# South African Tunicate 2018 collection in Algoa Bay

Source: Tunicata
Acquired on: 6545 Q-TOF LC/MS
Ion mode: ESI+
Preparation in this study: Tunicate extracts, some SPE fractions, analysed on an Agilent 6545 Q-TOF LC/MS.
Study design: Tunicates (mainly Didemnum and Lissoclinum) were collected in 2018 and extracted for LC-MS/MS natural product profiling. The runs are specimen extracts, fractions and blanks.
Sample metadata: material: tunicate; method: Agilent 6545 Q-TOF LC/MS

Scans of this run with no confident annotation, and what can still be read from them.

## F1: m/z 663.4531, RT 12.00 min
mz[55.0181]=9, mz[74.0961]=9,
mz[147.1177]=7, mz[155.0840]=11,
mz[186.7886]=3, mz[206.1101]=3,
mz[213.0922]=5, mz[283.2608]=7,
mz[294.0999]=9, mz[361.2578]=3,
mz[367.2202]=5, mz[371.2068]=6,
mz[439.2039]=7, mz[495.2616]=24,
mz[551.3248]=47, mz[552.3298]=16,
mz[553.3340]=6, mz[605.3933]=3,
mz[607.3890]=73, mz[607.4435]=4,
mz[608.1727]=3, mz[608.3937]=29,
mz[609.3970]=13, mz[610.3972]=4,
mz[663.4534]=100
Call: The ion is C42H64O4P+. A better scan would help confirm this.

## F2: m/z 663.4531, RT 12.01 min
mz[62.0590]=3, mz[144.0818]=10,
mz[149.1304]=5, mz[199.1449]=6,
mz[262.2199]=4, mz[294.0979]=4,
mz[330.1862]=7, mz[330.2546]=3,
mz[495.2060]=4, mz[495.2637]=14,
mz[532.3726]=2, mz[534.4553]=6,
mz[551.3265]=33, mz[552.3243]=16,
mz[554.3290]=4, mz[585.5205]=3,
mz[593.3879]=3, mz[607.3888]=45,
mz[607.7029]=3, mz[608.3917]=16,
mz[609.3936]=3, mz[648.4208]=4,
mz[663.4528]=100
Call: Likely formula C42H63O4P ([M+H]+, ion C42H64O4P+). A better scan would help confirm this. Confidence 0.74.
Assigned peaks: 495.2637 C30H40O4P+ | 551.3265 C34H48O4P+ | 607.3888 C38H56O4P+ loss of C4H8 | 663.4528 C42H64O4P+ precursor

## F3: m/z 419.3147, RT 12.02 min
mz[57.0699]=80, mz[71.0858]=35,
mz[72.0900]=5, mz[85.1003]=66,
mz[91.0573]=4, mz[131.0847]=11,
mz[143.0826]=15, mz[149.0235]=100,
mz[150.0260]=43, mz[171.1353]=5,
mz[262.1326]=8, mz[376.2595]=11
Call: Candidate ion formulas, none certain: C26H43O4+ (66% of fragment height). Top candidate: [M+H]+ of C26H42O4. Under C26H43O4+: fragments: 149.0235 C8H5O3+, 131.0847 C10H11+, 85.1003 C6H13+, 71.0858 C5H11+, 57.0699 C4H9+. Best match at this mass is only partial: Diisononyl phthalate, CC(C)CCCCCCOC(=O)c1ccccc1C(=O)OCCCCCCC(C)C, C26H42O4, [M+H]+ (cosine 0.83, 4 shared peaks).

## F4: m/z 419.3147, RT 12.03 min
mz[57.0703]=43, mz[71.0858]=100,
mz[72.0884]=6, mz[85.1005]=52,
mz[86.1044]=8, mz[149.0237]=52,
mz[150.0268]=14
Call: Candidate ion formulas, none certain: C26H43O4+ (66% of fragment height). Top candidate: [M+H]+ of C26H42O4. Under C26H43O4+: fragment formulas: 149.0237 C8H5O3+, 85.1005 C6H13+, 71.0858 C5H11+, 57.0703 C4H9+. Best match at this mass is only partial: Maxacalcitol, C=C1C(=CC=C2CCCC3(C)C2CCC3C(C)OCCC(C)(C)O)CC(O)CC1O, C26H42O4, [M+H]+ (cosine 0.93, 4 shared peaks).

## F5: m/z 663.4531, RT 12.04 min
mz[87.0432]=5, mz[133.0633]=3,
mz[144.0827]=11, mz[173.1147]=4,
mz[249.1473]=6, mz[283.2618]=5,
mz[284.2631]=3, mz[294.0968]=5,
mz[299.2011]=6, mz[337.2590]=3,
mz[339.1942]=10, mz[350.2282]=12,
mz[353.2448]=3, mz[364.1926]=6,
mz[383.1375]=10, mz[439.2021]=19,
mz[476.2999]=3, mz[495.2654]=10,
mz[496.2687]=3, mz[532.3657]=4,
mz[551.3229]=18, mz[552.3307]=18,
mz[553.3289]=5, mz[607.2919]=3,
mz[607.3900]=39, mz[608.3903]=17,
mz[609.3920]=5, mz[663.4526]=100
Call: Tentatively Tris(2,4-di-tert-butylphenyl)phosphate, CC(C)(C)c1ccc(OP(=O)(Oc2ccc(C(C)(C)C)cc2C(C)(C)C)Oc2ccc(C(C)(C)C)cc2C(C)(C)C)c(C(C)(C)C)c1 or a related isomer (C42H63O4P, [M+H]+).

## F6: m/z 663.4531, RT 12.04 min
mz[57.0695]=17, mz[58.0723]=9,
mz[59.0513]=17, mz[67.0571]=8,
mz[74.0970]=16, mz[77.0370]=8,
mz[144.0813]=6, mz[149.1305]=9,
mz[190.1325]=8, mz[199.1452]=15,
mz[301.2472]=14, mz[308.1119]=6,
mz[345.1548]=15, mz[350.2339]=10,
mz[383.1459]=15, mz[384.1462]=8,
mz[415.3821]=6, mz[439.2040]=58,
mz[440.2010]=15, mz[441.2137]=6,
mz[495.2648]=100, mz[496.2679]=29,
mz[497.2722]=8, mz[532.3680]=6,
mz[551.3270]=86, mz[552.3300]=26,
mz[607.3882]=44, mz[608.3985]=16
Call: Likely Tris(2,4-di-tert-butylphenyl)phosphate, CC(C)(C)c1ccc(OP(=O)(Oc2ccc(C(C)(C)C)cc2C(C)(C)C)Oc2ccc(C(C)(C)C)cc2C(C)(C)C)c(C(C)(C)C)c1 (C42H63O4P, [M+H]+). Likely class: Organic phosphoric acids and derivatives. Confidence 0.80.
Candidates for C42H63O4P [M+H]+, with the chance of each: Tris(2,4-di-tert-butylphenyl)phosphate, CC(C)(C)c1ccc(OP(=O)(Oc2ccc(C(C)(C)C)cc2C(C)(C)C)Oc2ccc(C(C)(C)C)cc2C(C)(C)C)c(C(C)(C)C)c1, p=80% | not listed, p=20%
Assigned peaks: 57.0695 C4H9+ (piece *C(C)(C)C) | 439.2040 C26H32O4P+ | 495.2648 C30H40O4P+ | 551.3270 C34H48O4P+ | 607.3882 C38H56O4P+ loss of C4H8 | 608.3985 C38H57O4P+•

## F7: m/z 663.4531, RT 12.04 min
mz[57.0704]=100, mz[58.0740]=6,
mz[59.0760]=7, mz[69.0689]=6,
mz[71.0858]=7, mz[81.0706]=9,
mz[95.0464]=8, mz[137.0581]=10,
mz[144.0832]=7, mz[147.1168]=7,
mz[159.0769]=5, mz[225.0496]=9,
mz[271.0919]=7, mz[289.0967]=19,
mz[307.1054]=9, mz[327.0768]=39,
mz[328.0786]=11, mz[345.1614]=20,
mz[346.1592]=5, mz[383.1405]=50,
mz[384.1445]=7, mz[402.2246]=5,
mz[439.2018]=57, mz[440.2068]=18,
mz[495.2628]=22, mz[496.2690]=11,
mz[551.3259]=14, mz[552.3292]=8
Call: Likely formula C42H63O4P ([M+H]+, ion C42H64O4P+). Confidence 0.79.
Assigned peaks: 57.0704 C4H9+ | 69.0689 C5H9+ | 71.0858 C5H11+ | 81.0706 C6H9+ | 147.1168 C11H15+ | 327.0768 C18H16O4P+ | 345.1614 C20H26O3P+ | 383.1405 C22H24O4P+ | 439.2018 C26H32O4P+ | 495.2628 C30H40O4P+ | 551.3259 C34H48O4P+

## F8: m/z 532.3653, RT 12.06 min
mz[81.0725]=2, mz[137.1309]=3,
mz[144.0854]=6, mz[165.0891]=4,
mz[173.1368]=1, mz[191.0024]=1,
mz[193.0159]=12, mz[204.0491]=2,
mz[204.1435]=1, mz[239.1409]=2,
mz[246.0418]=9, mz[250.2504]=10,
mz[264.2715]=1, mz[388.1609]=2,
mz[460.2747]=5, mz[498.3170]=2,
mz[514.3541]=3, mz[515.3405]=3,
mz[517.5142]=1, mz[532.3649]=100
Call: Neutral losses: NH3 to 515.3405, H2O to 514.3541.

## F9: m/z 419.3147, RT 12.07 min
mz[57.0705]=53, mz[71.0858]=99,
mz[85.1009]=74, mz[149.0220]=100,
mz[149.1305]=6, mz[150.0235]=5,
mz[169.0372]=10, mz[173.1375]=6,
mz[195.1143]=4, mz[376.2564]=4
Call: By mass alone: 85.1009 C6H13+, 71.0858 C5H11+, 57.0705 C4H9+.

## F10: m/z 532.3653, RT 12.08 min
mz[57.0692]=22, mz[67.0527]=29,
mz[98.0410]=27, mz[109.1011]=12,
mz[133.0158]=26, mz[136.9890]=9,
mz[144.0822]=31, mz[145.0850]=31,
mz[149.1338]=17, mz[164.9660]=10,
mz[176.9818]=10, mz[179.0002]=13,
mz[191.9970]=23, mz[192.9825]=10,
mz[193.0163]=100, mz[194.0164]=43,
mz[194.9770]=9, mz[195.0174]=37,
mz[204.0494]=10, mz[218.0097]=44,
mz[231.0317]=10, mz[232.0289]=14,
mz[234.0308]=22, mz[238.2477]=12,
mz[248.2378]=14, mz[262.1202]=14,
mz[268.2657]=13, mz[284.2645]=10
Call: By mass alone: 109.1011 C8H13+, 57.0692 C4H9+.

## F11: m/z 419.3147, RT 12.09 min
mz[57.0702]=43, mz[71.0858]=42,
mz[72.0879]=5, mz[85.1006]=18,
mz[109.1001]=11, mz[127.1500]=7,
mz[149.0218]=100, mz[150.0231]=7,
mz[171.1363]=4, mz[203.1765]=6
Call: The ion is C26H43O4+. A better scan would help confirm this.

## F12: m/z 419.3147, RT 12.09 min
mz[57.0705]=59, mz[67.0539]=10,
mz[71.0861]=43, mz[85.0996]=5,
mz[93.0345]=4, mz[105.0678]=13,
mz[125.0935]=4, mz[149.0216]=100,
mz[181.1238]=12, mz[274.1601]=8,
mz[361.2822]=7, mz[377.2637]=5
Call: The ion is C26H43O4+. A better scan would help confirm this.

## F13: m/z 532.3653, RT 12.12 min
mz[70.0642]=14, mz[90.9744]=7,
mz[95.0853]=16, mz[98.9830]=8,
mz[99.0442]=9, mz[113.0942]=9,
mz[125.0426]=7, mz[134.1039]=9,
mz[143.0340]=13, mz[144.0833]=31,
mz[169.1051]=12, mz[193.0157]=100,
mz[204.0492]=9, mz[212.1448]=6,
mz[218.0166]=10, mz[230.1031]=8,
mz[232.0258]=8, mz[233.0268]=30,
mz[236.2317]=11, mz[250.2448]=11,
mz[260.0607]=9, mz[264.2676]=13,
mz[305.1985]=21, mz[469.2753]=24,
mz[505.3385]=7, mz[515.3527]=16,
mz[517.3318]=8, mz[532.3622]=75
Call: By mass alone: 99.0442 C5H7O2+, 95.0853 C7H11+, 70.0642 C4H8N+.

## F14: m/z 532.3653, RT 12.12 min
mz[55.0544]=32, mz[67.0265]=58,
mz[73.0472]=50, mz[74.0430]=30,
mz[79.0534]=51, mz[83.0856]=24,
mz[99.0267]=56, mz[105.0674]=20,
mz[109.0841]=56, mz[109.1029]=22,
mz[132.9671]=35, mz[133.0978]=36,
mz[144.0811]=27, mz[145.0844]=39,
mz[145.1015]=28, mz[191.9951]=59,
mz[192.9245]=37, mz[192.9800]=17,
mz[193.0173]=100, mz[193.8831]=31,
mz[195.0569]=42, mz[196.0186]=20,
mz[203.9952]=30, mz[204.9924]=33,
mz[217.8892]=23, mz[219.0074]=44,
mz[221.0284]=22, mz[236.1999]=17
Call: By mass alone: 145.1015 C11H13+, 144.0811 C10H10N+, 83.0856 C6H11+, 79.0534 C6H7+, 55.0544 C4H7+.

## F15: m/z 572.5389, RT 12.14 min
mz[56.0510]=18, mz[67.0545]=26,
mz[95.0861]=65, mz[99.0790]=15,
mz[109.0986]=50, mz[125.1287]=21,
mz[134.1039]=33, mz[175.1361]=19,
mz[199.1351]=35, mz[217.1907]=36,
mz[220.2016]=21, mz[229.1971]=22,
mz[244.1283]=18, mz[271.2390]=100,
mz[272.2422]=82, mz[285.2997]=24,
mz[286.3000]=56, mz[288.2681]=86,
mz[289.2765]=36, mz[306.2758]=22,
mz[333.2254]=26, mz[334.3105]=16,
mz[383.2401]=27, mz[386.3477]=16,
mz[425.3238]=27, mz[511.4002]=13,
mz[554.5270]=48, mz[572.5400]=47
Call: Best ion formula, uncertain: C38H70NO2+. Some main peaks are unassigned, so the spectrum may be mixed.

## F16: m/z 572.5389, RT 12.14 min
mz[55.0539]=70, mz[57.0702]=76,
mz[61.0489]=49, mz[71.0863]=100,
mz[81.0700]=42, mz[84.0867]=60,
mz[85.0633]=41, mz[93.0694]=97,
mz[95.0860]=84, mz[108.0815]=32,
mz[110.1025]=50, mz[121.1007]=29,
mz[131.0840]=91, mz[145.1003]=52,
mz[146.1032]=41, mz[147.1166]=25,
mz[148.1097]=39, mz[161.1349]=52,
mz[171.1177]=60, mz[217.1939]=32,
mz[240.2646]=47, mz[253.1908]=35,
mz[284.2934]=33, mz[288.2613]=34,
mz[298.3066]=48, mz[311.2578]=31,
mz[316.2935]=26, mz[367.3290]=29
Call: Best ion formula, uncertain: C38H70NO2+. A better scan would help confirm this.

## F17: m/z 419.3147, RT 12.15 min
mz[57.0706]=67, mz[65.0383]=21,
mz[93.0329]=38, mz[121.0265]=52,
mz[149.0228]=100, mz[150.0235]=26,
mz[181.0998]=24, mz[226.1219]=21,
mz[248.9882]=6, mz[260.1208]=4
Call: Tentatively Diisononyl phthalate, CC(C)CCCCCCOC(=O)c1ccccc1C(=O)OCCCCCCC(C)C or a related isomer (C26H42O4, [M+H]+). Likely class: Benzene and substituted derivatives. Confidence 0.59.
Candidates for C26H42O4 [M+H]+, with the chance of each: Diisononyl phthalate, CC(C)CCCCCCOC(=O)c1ccccc1C(=O)OCCCCCCC(C)C, p=59% | CC(C)CCCCCCCOC(=O)c1ccccc1C(=O)OCCCCCC(C)C, p=6% | Dinonyl phthalate, CCCCCCCCCOC(=O)c1ccccc1C(=O)OCCCCCCCCC, p=5% | Bis(3,5,5-trimethylhexyl) phthalate, CC(CCOC(=O)c1ccccc1C(=O)OCCC(C)CC(C)(C)C)CC(C)(C)C, p=5% | CC(C)CCCCCCCCOC(=O)c1ccccc1C(=O)OCCCCC(C)C, p=4% | not listed, p=21%
Assigned peaks: 57.0706 C4H9+ | 65.0383 C5H5+ | 93.0329 C6H5O+ | 149.0228 C8H5O3+

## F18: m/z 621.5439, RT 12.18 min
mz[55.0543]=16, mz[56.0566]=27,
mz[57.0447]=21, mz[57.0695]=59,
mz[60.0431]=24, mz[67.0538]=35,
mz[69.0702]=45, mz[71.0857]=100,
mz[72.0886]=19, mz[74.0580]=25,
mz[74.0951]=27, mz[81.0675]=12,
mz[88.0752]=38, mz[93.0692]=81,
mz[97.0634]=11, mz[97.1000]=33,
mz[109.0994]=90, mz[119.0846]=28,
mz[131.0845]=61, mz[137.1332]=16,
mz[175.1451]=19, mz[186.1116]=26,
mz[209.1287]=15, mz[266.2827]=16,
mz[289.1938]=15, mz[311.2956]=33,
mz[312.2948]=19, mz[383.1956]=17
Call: Likely formula C39H72O5 ([M+H]+, ion C39H73O5+). Likely class: Glycerolipids. Confidence 0.80.
Assigned peaks: 55.0543 C4H7+ | 57.0695 C4H9+ | 67.0538 C5H7+ | 69.0702 C5H9+ | 71.0857 C5H11+ | 93.0692 C7H9+ | 119.0846 C9H11+ | 131.0845 C10H11+ | 137.1332 C10H17+ | 311.2956 C20H39O2+

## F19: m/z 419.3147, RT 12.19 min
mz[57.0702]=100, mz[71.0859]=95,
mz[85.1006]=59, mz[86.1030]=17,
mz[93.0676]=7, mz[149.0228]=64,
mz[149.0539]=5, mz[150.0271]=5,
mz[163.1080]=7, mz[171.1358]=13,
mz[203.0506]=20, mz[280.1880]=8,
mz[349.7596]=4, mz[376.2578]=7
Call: Candidate ion formulas, none certain: C26H43O4+ (54% of fragment height). Under C26H43O4+: peaks explained: 149.0228 C8H5O3+, 85.1006 C6H13+, 71.0859 C5H11+, 57.0702 C4H9+. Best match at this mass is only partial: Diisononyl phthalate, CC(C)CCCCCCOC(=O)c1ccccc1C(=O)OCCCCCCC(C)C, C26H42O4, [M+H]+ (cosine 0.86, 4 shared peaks).
